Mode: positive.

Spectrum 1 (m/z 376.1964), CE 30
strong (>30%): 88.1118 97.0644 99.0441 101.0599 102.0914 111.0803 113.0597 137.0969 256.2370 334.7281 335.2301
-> Ion formula probably C17H30NO8+. A better scan would help confirm this. The spectrum may be mixed. Observed at 118 s.
Peaks: 97.0644 C6H9O+; 99.0441 C5H7O2+; 101.0599 C5H9O2+; 111.0803 C7H11O+; 113.0597 C6H9O2+

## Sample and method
Organism: Caenorhabditis elegans
Mass spectrometer: Thermo Orbitrap ID-X Tribrid
Medium: NGM plates with OP50, 51 mM NaCl
Material: whole worms (day 1 adults)
Genotype: wild type
Time: day 1 adult
Method: positive mode lipidomics, C18
Sample metadata: sample source: C.Elegans tissue
Project: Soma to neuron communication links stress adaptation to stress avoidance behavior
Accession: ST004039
